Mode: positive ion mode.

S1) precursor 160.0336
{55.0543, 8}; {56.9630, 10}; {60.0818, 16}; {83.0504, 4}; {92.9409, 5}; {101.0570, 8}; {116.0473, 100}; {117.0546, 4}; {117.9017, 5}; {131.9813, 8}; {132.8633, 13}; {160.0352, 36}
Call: Not annotated. Elutes at 242 s.

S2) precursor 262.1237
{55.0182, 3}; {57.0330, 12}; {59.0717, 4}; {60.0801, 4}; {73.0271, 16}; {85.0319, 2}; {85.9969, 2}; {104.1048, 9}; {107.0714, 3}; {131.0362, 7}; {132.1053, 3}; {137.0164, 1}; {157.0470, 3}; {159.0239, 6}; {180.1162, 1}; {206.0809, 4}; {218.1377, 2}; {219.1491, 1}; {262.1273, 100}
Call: By mass alone: 60.0801 C3H10N+, 57.0330 C3H5O+, 55.0182 C3H3O+. Elutes at 240 s.

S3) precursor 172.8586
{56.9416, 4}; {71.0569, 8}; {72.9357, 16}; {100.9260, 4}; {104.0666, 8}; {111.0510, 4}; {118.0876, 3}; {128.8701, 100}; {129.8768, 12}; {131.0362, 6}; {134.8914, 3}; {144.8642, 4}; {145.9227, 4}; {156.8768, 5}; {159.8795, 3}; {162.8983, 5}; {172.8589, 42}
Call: Likely inorganic or metal-containing ion. Elutes at 251 s.

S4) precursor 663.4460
{57.0688, 9} "C4H9+ from *C(C)(C)C"; {219.1706, 3}; {251.0454, 9} "C12H12O4P+"; {281.0459, 4}; {311.2951, 4}; {327.8689, 4}; {439.2006, 10} "C26H32O4P+"; {461.9849, 7}; {492.4594, 3}; {495.2624, 20} "C30H40O4P+"; {496.2684, 6}; {551.3271, 86} "C34H48O4P+"; {552.3287, 40}; {553.3241, 14}; {589.3411, 7}; {607.3905, 89} "C38H56O4P+ loss of C4H8"; {607.9312, 2}; {608.1439, 6}; {608.2292, 5}; {608.4024, 57}; {609.0993, 2}; {609.1676, 6}; {609.3297, 5}; {609.4041, 13}; {609.6029, 4}; {609.8163, 2}; {610.4383, 2}; {610.7475, 3}; {617.9927, 3}; {661.8669, 2}; {663.4545, 100} "C42H64O4P+ precursor"
Call: [M+H]+ of C42H63O4P, probably Tris(2,4-di-tert-butylphenyl)phosphate, CC(C)(C)c1ccc(OP(=O)(Oc2ccc(C(C)(C)C)cc2C(C)(C)C)Oc2ccc(C(C)(C)C)cc2C(C)(C)C)c(C(C)(C)C)c1. Likely class: Organic phosphoric acids and derivatives. Elutes at 236 s.
Possible structures for C42H63O4P [M+H]+ (probability): Tris(2,4-di-tert-butylphenyl)phosphate, CC(C)(C)c1ccc(OP(=O)(Oc2ccc(C(C)(C)C)cc2C(C)(C)C)Oc2ccc(C(C)(C)C)cc2C(C)(C)C)c(C(C)(C)C)c1 86%; something else 14%

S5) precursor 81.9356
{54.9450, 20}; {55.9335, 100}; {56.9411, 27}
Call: Likely inorganic or metal-containing ion. Elutes at 267 s.

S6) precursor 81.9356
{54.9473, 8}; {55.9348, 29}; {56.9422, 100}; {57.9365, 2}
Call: Likely inorganic or metal-containing ion. Elutes at 246 s.

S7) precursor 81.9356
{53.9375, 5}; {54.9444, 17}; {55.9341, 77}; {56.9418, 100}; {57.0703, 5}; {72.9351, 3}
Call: Likely inorganic or metal-containing ion. Elutes at 267 s.

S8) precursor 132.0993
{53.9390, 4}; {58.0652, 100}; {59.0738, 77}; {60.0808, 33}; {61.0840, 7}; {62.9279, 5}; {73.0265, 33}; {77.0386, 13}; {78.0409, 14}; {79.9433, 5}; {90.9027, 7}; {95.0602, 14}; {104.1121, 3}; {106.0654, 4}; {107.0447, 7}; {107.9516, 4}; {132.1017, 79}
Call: Mass differences fit C3H9N to 73.0265. By mass alone: 60.0808 C3H10N+, 58.0652 C3H8N+. Elutes at 246 s.

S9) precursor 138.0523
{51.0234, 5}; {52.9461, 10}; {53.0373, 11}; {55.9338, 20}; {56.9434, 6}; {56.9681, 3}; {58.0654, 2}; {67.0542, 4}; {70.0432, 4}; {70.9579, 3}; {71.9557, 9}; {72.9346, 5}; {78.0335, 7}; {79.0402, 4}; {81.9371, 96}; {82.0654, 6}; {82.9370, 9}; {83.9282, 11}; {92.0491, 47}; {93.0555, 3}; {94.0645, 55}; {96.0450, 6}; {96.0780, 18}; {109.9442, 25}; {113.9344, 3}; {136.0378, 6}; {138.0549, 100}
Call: By mass alone: 82.0654 C5H8N+. Elutes at 244 s.

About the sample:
Sample origin: Antarctic bacteria
Acquired on: Agilent QTOF
Sample: medium: ISP4; treatment: sodium nitroprusside (SNP)
Dataset: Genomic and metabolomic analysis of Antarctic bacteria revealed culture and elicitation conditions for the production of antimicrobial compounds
Tags: Metabolome, Antarctic, Bacteria
